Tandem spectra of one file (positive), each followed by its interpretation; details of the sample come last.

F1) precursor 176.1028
84.0438=80 C4H6NO+ loss of C2H8N2O2; 84.0817=68; 86.0599=183 C4H8NO+ loss of C2H6N2O2; 96.0416=34; 96.0662=49; 96.9439=32; 98.0586=97; 98.0750=34; 113.0712=999 C5H9N2O+ loss of CH5NO2; 114.0545=136 C5H8NO2+ loss of CH6N2O; 114.0779=95; 116.0716=153; 120.0557=37; 120.0763=47 C3H10N3O2+ loss of C3H4O; 125.1146=45; 131.0984=40; 142.0868=55; 146.1160=88; 148.0751=38; 149.1366=33; 159.0766=155 C6H11N2O3+ loss of NH3; 162.0570=39
Result: [M+H]+ of C6H13N3O3, probably Citrulline, NC(=O)NCCCC(N)C(=O)O. Eluted at 0.3 min.
Possible structures for C6H13N3O3 [M+H]+ (probability): Citrulline, NC(=O)NCCCC(N)C(=O)O 0.77 | none of these 0.23

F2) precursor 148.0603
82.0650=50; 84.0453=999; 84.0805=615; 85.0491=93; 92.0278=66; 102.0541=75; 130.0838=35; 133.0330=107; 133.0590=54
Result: Ion formula C5H10NO4+; adduct and structure open. This scan alone may not settle the call. Eluted at 0.3 min.

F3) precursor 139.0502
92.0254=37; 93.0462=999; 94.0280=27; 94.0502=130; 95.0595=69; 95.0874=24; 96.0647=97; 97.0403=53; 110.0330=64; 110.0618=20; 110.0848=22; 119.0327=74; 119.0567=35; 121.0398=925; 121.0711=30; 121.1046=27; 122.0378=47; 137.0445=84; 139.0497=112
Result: Ion formula C6H7N2O2+; adduct and structure open. This scan alone may not settle the call. Eluted at 0.3 min.

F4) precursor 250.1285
87.0310=119; 92.0393=73; 94.0445=70; 100.0477=71; 112.0235=86 CH6NO5+ loss of C9H14O; 121.0310=69; 121.0444=77; 126.0920=75 C7H12NO+ loss of C3H8O5; 132.1026=217 C6H14NO2+ loss of C4H6O4; 136.0603=165 C4H10NO4+ loss of C6H10O2; 137.0469=692 C7H7NO2+•; 140.1097=71; 148.0592=89; 162.0586=75; 162.0801=377; 168.1026=288 C9H14NO2+ loss of CH6O4; 186.1125=999 C9H16NO3+ loss of CH2O2 + H2O; 187.1182=224; 188.0551=228 C7H10NO5+ loss of C3H10O; 192.0559=81; 204.1235=83 C9H18NO4+ loss of CH2O2; 214.1079=189 C10H16NO4+ loss of 2 H2O
Result: Best ion formula, uncertain: C10H20NO6+. Eluted at 0.4 min.
Possible structures for C10H19NO6 [M+H]+ (probability): CC(C)C(NCC(=O)C(O)C(O)CO)C(=O)O 0.41 | none of these 0.59

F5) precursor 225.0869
93.0465=139; 95.0629=144; 108.0174=45; 108.0835=44; 110.0358=263 C6H6O2+•; 110.0680=27; 121.0396=999 C6H5N2O+ loss of C4H8O3; 122.0460=66; 134.0569=34; 135.0282=30; 136.0132=279; 136.0740=42; 137.0167=28; 139.0493=663 C6H7N2O2+ loss of C4H6O2; 140.0560=28; 148.1120=36; 153.0411=349 C7H7NO3+•; 154.0249=186; 155.0290=55; 195.0754=30; 209.0933=73; 225.0876=129 precursor
Result: Likely formula C10H12N2O4 ([M+H]+, ion C10H13N2O4+). This scan alone may not settle the call. Eluted at 0.4 min.

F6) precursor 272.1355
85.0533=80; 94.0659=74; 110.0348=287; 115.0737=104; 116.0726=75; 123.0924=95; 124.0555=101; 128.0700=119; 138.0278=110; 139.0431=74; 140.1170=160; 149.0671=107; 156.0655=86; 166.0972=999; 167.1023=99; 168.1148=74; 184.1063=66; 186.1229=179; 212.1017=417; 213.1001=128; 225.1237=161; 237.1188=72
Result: Low-mass fragments fit 166.0972 C8H12N3O+, 110.0348 C4H4N3O+. Eluted at 0.4 min.

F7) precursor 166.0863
77.0400=26; 91.0547=95 C7H7+ loss of C2H5NO2; 92.0580=12; 93.0704=50 C7H9+ loss of C2H3NO2; 102.0468=31; 103.0545=987 C8H7+ loss of CH5NO2; 104.0582=104; 107.0493=14; 118.0653=40; 119.0729=43; 120.0809=999 C8H10N+ loss of CH2O2; 121.0835=115
Result: Tentatively Phenylalanine, NC(Cc1ccccc1)C(=O)O (C9H11NO2, [M+H]+). Eluted at 0.4 min.
Possible structures for C9H11NO2 [M+H]+ (probability): Phenylalanine, NC(Cc1ccccc1)C(=O)O 0.67 | none of these 0.33

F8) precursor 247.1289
84.0459=619; 95.0890=55; 102.0566=69; 110.0605=69 C6H8NO+ loss of C4H11NO4; 110.0927=101; 112.0461=46; 112.1121=77 C7H14N+ loss of C3H5NO5; 116.0717=66; 118.0836=102; 120.0805=114 C8H10N+ loss of C2H9NO5; 124.0418=46; 130.0515=139 C8H6N2+•; 138.0898=83; 144.0635=58; 145.0689=78; 156.1020=122 C8H14NO2+ loss of C2H5NO3; 184.0962=999 C9H14NO3+ loss of CH5NO2; 185.0986=89; 200.1040=48; 200.1288=45; 208.0279=54; 230.1114=44
Result: Likely formula C10H18N2O5 ([M+H]+, ion C10H19N2O5+). Class: Carboxylic acids and derivatives. Eluted at 0.4 min.
Possible structures for C10H18N2O5 [M+H]+ (probability): gamma-glutamylvaline, CC(C)C(NC(=O)CCC(N)C(=O)O)C(=O)O 0.40 | 2-amino-5-[[(1S)-1-carboxybutyl]amino]-5-oxopentanoic acid, CCCC(NC(=O)CCC(N)C(=O)O)C(=O)O 0.04 | none of these 0.56

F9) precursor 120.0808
77.0398=93; 78.0444=14; 89.0411=23; 91.0553=369; 92.0603=48; 93.0601=30; 96.0517=12; 102.0465=175 C8H6+•; 103.0542=999 C8H7+ loss of NH3; 103.0927=13; 104.0574=146; 105.0620=12; 117.0598=27; 118.0648=138; 120.0796=120 precursor
Result: Ion formula C8H10N+; adduct and structure open. This scan alone may not settle the call. Eluted at 0.5 min.

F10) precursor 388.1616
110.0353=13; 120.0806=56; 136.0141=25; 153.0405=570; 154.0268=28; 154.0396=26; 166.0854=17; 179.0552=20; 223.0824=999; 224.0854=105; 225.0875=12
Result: Low-mass fragments fit 120.0806 C8H10N+. Eluted at 0.5 min.

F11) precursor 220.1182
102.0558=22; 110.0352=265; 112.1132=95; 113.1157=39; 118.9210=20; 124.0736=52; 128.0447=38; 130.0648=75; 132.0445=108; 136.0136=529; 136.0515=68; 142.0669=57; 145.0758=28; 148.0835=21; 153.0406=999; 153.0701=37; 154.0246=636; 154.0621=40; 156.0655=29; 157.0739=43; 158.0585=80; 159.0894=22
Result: Best ion formula, uncertain: C9H18NO5+. Eluted at 0.5 min.

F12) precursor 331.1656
103.0504=35; 105.0327=57 C7H5O+; 107.0458=47 C2H7N2O3+; 110.0700=45; 116.0703=51 C5H10NO2+; 120.0807=999 C8H10N+; 121.0844=66; 127.0847=25; 131.0474=38; 149.0605=191 C9H9O2+ loss of C9H14N2O2; 152.0680=39; 160.0623=32; 166.0887=212; 174.0887=34; 186.1214=74; 199.0722=37; 210.1084=26; 215.1468=28; 227.1126=24; 228.1235=27; 238.1507=24; 246.1392=26
Result: Best ion formula, uncertain: C18H23N2O4+. This scan alone may not settle the call. Eluted at 0.5 min.

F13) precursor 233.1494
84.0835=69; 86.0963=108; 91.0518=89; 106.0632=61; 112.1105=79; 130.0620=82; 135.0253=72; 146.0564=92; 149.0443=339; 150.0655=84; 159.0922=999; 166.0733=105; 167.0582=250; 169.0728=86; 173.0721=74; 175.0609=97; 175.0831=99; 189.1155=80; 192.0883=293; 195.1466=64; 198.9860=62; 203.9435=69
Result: Best ion formula, uncertain: C10H21N2O4+. Eluted at 0.6 min.

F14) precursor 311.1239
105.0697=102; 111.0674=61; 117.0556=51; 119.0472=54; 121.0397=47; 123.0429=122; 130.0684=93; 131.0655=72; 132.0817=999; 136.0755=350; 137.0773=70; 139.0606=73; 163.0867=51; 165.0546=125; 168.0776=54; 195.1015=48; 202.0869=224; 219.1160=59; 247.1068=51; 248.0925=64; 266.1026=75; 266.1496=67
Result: Ion formula C14H19N2O6+; adduct and structure open. This scan alone may not settle the call. Eluted at 0.6 min.

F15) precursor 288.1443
86.0982=60; 96.0810=151 C6H10N+ loss of C7H12O6; 99.0563=60; 100.0514=69; 102.0674=60; 110.0976=84; 113.0738=160; 114.0872=79; 137.0693=50; 142.0865=999 C7H12NO2+ loss of C6H10O4; 143.0937=89; 154.0798=63; 155.0822=79; 156.1020=200 C8H14NO2+ loss of C5H8O4; 185.0669=51; 199.1263=56; 202.1046=92; 209.1255=125; 223.1508=81; 239.1405=121; 242.1364=128; 269.1548=84
Result: Best ion formula, uncertain: C13H22NO6+. Eluted at 0.6 min.

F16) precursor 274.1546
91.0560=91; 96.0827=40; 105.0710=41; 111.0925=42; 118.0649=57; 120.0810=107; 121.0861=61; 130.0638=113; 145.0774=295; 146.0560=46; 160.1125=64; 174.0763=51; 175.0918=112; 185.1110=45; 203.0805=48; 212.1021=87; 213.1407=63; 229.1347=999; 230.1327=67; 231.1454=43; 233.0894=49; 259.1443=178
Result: Best ion formula, uncertain: C15H20N3O2+. Eluted at 0.6 min.

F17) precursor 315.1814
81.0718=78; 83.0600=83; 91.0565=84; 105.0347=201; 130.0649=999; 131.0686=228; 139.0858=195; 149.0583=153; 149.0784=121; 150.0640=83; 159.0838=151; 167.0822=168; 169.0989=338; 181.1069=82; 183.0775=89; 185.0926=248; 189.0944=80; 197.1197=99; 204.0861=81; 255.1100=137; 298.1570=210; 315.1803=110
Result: Best ion formula, uncertain: C17H23N4O2+. Eluted at 0.7 min.

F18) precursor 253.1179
92.0491=120 C6H6N+ loss of C6H11NO4; 103.0535=97 C8H7+ loss of C4H10N2O4; 104.1114=89; 110.0508=97; 120.0829=330; 125.0722=206; 130.0678=101; 137.0705=304 C7H9N2O+ loss of C5H8O3; 138.0542=137 C7H8NO2+ loss of C5H9NO2; 146.0955=356 C10H12N+ loss of C2H5NO4; 147.1010=93; 149.0893=93; 153.0424=121 C7H7NO3+•; 163.0840=138; 165.0698=213; 167.1225=106; 192.1013=120 C11H14NO2+ loss of CH3NO2; 195.1124=999 C10H15N2O2+ loss of C2H2O2; 196.1208=137 C10H16N2O2+•; 207.1096=139; 217.0953=91; 235.1080=148 C12H15N2O3+ loss of H2O
Result: Likely formula C12H16N2O4 ([M+H]+, ion C12H17N2O4+). Eluted at 0.8 min.

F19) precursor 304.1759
91.0572=108; 111.0847=79; 120.0812=150 C8H10N+ loss of C7H12N4O2; 121.0823=91; 130.0665=175; 139.0566=115; 146.0978=78; 147.0416=74; 147.0968=98; 153.0701=95 C12H9+ loss of C3H13N5O2; 154.0778=84; 158.0630=105; 164.0686=116 C7H8N4O+•; 175.0840=223; 184.0979=97; 191.0635=75; 200.1039=198; 217.1325=496 C13H17N2O+ loss of C2H5N3O; 218.1387=212; 241.0872=76; 245.1281=999 C14H17N2O2+ loss of CH5N3; 268.2076=76
Result: [M+H]+ of C15H21N5O2; a weak lead is N=C(N)NCCCC1NC(=O)C(Cc2ccccc2)NC1=O or something close to it. This scan alone may not settle the call. Eluted at 0.8 min.
Possible structures for C15H21N5O2 [M+H]+ (probability): N=C(N)NCCCC1NC(=O)C(Cc2ccccc2)NC1=O 0.50 | none of these 0.50

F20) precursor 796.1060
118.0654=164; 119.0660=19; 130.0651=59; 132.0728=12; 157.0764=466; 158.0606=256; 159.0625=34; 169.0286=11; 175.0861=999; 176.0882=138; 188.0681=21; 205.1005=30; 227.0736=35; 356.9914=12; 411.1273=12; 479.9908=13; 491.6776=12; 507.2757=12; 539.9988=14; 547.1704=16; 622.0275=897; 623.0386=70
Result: Low-mass fragments fit 157.0764 C10H9N2+, 130.0651 C9H8N+, 118.0654 C8H8N+. Eluted at 0.8 min.

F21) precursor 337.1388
118.0656=160 C8H8N+; 130.0654=336 C9H8N+; 132.0796=148; 142.0527=249 C9H6N2+•; 143.0732=136 C10H9N+•; 144.0808=685 C10H10N+ loss of C6H11NO6; 146.0608=998 C9H8NO+ loss of C7H13NO5; 147.0642=138; 156.0795=347; 168.0789=307 C9H12O3+•; 169.0774=117; 170.0556=196; 182.0926=204; 183.0951=215; 188.0705=999 C11H10NO2+ loss of C5H11NO4; 189.0741=167; 202.0889=261; 212.0685=156 C10H12O5+•; 228.0978=165; 229.0971=282 C13H13N2O2+ loss of C3H8O4; 284.0933=118; 302.1017=280 C16H16NO5+ loss of H2O + NH3
Result: Likely formula C16H20N2O6 ([M+H]+, ion C16H21N2O6+). This scan alone may not settle the call. Eluted at 0.9 min.

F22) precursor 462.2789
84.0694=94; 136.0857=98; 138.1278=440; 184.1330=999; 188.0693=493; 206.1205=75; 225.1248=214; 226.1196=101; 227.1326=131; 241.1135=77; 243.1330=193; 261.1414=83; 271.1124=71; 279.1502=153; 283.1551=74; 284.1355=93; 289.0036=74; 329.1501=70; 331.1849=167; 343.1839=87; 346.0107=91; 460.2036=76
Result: Low-mass fragments fit 138.1278 C9H16N+. Eluted at 0.9 min.

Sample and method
Source: Mus musculus
Acquired on: impact
Sample: material: caecum tissue; health: healthy; extract: methanol-water (1:1); method: C18 RP-UHPLC, Bruker Maxis Impact, positive ESI
Project: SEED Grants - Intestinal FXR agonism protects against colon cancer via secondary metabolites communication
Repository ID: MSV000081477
